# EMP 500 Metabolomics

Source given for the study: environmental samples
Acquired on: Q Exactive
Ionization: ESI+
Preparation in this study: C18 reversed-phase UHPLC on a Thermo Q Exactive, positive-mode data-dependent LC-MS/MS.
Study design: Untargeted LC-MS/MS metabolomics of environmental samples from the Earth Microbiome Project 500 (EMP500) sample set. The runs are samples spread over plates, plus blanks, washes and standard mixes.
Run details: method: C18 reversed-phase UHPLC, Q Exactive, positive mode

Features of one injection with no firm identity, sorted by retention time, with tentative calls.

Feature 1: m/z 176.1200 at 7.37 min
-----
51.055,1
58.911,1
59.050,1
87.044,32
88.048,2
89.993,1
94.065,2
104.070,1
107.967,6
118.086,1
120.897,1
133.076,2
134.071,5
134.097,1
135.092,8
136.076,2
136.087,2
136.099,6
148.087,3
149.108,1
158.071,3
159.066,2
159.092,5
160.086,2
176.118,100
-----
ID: C10H14N3+; most likely C10H13N3 as [M+H]+. No structure assigned.

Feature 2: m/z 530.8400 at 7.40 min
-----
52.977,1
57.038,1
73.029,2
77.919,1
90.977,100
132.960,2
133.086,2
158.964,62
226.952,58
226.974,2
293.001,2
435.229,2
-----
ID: Reads as salt cluster ion (C5H9O12Cl2Na7K+). (p = 0.85)

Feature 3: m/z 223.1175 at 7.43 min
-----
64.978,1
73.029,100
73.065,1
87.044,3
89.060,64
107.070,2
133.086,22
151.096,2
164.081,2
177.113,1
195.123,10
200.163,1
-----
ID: Tentatively 2-[2-[2-(2-hydroxyethoxy)ethoxy]ethoxy]ethyl formate, O=COCCOCCOCCOCCO (C9H18O6, [M+H]+). (p = 0.54).
Possible structures for C9H18O6 [M+H]+ (probability): 54% 2-[2-[2-(2-hydroxyethoxy)ethoxy]ethoxy]ethyl formate, O=COCCOCCOCCOCCO | 46% other
Peak assignments: m/z 195.123 C8H19O5+ (loss of CO) | m/z 133.086 C6H13O3+ (loss of C3H6O3) | m/z 89.060 C4H9O2+ | m/z 73.029 C3H5O2+

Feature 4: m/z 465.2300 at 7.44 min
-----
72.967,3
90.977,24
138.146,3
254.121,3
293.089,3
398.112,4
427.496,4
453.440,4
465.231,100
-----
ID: The ion is C19H38NaO11+. This ion alone may not settle the call.

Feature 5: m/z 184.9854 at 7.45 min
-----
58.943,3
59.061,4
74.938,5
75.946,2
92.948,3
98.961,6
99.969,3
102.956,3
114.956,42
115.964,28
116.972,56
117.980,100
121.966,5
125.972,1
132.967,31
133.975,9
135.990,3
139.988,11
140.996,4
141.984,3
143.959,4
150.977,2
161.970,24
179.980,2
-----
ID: Reads as inorganic or metal-containing ion. (p = 0.80)

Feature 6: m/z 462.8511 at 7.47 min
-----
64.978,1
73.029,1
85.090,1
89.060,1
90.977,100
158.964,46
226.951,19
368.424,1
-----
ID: Reads as salt cluster ion (C4H8O10Cl2Na6K+). (p = 0.87)

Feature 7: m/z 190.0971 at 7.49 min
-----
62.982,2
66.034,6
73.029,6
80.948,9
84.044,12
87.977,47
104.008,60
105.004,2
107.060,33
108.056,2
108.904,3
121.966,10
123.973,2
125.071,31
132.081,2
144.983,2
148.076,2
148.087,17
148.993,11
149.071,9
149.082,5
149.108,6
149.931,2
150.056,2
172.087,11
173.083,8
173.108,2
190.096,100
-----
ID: Tentative composition C10H12N3O+.

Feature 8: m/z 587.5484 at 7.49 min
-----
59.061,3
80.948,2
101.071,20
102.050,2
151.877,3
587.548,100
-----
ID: Reads as inorganic or metal-containing ion. This scan alone may not settle the call. (p = 0.78)

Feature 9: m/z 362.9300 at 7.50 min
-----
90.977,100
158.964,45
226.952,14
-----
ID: Reads as salt cluster ion (C2H9O10SNa6+). (p = 0.97)

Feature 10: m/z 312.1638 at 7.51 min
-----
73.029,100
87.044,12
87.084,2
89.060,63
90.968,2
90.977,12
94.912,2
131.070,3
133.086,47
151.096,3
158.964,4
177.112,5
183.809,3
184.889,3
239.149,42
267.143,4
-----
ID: C12H26NO8+; most likely C12H22O8 as [M+NH4]+. No structure assigned. (p = 0.75).
Possible structures for C12H22O8 [M+NH4]+ (probability): 18% O=COCCOCCOCCOCCOCCOC=O (in silico) | 82% other
Peak assignments: m/z 239.149 C10H23O6+ (loss of C2H3NO2) | m/z 177.112 C8H17O4+ | m/z 133.086 C6H13O3+ | m/z 89.060 C4H9O2+ | m/z 87.044 C4H7O2+ | m/z 73.029 C3H5O2+

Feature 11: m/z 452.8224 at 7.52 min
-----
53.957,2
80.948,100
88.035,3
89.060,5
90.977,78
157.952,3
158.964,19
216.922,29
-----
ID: Reads as inorganic or metal-containing ion. (p = 0.80)

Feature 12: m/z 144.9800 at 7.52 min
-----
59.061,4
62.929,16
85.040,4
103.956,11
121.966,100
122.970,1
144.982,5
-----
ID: Reads as inorganic or metal-containing ion. This scan alone may not settle the call. (p = 0.78)

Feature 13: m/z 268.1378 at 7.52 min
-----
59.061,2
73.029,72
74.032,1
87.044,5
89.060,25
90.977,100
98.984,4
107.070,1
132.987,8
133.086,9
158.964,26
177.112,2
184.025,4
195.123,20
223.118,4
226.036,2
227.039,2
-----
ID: Fragments with one fitting formula: 133.086 C6H13O3+, 89.060 C4H9O2+, 73.029 C3H5O2+. Possible markers: 89.060 (polyethylene glycol unit).

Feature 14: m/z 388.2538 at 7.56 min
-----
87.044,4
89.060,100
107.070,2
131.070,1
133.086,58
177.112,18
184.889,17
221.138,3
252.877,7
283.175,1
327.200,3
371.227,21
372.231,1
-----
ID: Likely Octaethylene glycol, OCCOCCOCCOCCOCCOCCOCCOCCO (C16H34O9, [M+NH4]+). Likely class: Organooxygen compounds. (p = 0.90).
Possible structures for C16H34O9 [M+NH4]+ (probability): 90% Octaethylene glycol, OCCOCCOCCOCCOCCOCCOCCOCCO | 10% other
Peak assignments: m/z 371.227 C16H35O9+ (loss of NH3) | m/z 177.112 C8H17O4+ from *CCOCCOCCOCCO | m/z 133.086 C6H13O3+ from *CCOCCOCCO | m/z 89.060 C4H9O2+ from *CCOCCO

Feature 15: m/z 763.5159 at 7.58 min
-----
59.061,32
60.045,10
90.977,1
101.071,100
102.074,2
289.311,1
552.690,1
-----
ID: Fragments with one fitting formula: 101.071 C4H9N2O+, 60.045 C2H6NO+, 59.061 C2H7N2+.

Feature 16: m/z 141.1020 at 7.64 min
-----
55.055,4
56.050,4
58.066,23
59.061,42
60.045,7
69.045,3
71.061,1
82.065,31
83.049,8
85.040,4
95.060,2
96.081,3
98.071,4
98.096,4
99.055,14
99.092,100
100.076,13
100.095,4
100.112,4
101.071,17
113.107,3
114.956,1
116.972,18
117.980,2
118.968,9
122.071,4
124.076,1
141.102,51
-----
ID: C7H13N2O+; most likely C7H12N2O as [M+H]+. No structure assigned. (p = 0.83).
Peak assignments: m/z 141.102 precursor | m/z 101.071 C4H9N2O+ (loss of C3H4) | m/z 100.076 C5H10NO+ (loss of C2H3N) | m/z 99.092 C5H11N2+ (loss of C2H2O) | m/z 99.055 C4H7N2O+ (loss of C3H6) | m/z 83.049 C5H7O+ (loss of C2H6N2) | m/z 82.065 C5H8N+ (loss of C2H5NO) | m/z 60.045 C2H6NO+ (loss of C5H7N) | m/z 59.061 C2H7N2+ (loss of C5H6O) | m/z 58.066 C3H8N+ (loss of C4H5NO) | m/z 56.050 C3H6N+ (loss of C4H7NO)

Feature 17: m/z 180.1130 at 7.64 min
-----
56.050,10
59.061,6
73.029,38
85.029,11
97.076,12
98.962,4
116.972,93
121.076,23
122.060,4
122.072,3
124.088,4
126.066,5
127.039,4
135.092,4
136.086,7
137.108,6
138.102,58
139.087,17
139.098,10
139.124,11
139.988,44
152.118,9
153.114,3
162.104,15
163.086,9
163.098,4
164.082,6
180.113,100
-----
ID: C9H14N3O+; most likely C9H13N3O as [M+H]+. No structure assigned.

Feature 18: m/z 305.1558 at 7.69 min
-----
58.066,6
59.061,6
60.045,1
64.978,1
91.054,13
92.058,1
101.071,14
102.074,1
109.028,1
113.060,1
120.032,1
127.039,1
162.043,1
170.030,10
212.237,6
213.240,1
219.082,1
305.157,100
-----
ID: Tentative composition C12H26NaO7+. This ion alone may not settle the call.

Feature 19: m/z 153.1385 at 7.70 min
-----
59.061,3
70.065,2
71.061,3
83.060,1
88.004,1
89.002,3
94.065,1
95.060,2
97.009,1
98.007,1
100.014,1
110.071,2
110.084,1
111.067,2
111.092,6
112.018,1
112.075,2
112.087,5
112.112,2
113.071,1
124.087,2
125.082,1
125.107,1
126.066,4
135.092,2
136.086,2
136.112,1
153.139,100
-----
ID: Tentative composition C9H17N2+.
